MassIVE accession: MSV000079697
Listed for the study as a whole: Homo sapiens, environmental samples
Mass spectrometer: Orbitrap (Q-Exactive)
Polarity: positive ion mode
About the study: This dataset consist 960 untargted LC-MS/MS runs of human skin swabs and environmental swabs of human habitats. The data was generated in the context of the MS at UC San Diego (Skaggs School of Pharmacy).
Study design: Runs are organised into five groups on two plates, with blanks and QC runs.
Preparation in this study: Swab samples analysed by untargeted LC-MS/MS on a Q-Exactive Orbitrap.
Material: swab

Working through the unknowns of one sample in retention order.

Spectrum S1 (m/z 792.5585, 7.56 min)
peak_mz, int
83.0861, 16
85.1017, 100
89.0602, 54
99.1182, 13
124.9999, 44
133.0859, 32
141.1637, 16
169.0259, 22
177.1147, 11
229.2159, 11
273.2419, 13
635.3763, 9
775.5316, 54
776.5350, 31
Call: Mass differences fit NH3 to 775.5316. Small ions: 141.1637 C10H21+, 89.0602 C4H9O2+, 85.1017 C6H13+, 83.0861 C6H11+. Often a marker: 89.0602 (polyethylene glycol unit); isomers are possible. No formula scored well. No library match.

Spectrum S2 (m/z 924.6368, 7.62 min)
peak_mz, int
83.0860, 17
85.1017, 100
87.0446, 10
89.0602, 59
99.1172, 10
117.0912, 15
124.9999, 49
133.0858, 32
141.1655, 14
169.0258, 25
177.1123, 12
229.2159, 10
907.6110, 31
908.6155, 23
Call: Likely formula C44H91O16P ([M+NH4]+, ion C44H95NO16P+). (p = 0.85).
Fragment ions: m/z 907.6110 C44H92O16P+ (NH3 lost) | m/z 229.2159 C14H29O2+ | m/z 169.0258 C4H10O5P+ | m/z 124.9999 C2H6O4P+ | m/z 117.0912 C6H13O2+ | m/z 99.1172 C7H15+ | m/z 89.0602 C4H9O2+ | m/z 87.0446 C4H7O2+ | m/z 85.1017 C6H13+ | m/z 83.0860 C6H11+
Possible structures for C44H91O16P [M+NH4]+ (probability): CCCCCCCCCCOCCOCCOCCOCCOCCOCCOP(=O)(O)OCCOCCOCCOCCOCCOCCOCCCCCCCCCC (0.20) | CCCCCCCCCCOCCOCCOCCOCCOCCOCCOCCOCCOCCOCCOCCOCCOP(=O)(O)OCCCCCCCCCC (in silico) (0.03) | none of these (0.77)

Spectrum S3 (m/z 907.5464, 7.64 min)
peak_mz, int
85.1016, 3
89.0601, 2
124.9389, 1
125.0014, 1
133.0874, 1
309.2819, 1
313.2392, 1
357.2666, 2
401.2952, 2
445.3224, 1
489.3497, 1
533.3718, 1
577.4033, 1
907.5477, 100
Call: Small ions: 89.0601 C4H9O2+, 85.1016 C6H13+. Often a marker: 89.0601 (polyethylene glycol unit); isomers are possible. No formula scored well. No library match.

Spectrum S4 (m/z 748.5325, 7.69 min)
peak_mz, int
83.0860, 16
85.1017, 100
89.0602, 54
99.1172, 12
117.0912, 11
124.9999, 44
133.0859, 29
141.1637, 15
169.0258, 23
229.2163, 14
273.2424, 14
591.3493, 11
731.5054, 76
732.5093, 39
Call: [M+NH4]+ of C36H75O12P; probably CCCCCCCCCCOCCOCCOCCOCCOP(=O)(O)OCCOCCOCCOCCOCCCCCCCCCC or a near isomer. (p = 0.75).
Fragment ions: m/z 731.5054 C36H76O12P+ (NH3 lost) | m/z 591.3493 C26H56O12P+ | m/z 273.2424 C16H33O3+ | m/z 229.2163 C14H29O2+ | m/z 169.0258 C4H10O5P+ | m/z 141.1637 C10H21+ | m/z 124.9999 C2H6O4P+ | m/z 117.0912 C6H13O2+ | m/z 99.1172 C7H15+ | m/z 89.0602 C4H9O2+ | m/z 85.1017 C6H13+ | m/z 83.0860 C6H11+
Possible structures for C36H75O12P [M+NH4]+ (probability): CCCCCCCCCCOCCOCCOCCOCCOP(=O)(O)OCCOCCOCCOCCOCCCCCCCCCC (0.75) | none of these (0.25)

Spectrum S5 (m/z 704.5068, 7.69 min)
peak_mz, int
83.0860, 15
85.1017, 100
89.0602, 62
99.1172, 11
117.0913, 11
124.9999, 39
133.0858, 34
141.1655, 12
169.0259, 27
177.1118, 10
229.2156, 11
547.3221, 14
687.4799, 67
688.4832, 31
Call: Mass differences fit NH3 to 687.4799. Small ions: 117.0913 C6H13O2+, 99.1172 C7H15+, 89.0602 C4H9O2+, 85.1017 C6H13+, 83.0860 C6H11+. Often a marker: 89.0602 (polyethylene glycol unit); isomers are possible. Formula candidates: C39H71NNaO8+, score 0.39. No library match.

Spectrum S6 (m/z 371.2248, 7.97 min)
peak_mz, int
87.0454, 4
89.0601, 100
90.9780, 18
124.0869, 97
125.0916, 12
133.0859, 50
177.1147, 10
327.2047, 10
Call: Small ions: 124.0869 C6H10N3+, 89.0601 C4H9O2+. Often a marker: 89.0601 (polyethylene glycol unit); isomers are possible. No formula scored well. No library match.

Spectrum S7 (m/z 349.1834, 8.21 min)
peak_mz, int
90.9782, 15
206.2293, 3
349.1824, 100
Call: Likely heptaethylene glycol, OCCOCCOCCOCCOCCOCCOCCO (C14H30O8, [M+Na]+). This ion alone may not settle the call. (p = 0.75)

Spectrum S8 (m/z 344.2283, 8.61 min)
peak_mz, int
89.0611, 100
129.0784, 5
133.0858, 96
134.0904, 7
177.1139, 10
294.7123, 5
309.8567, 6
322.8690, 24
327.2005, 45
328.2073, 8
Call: Tentative composition C14H34NO8+. This ion alone may not settle the call. (p = 0.74).
Fragment ions: m/z 327.2005 C14H31O8+ (NH3 lost)
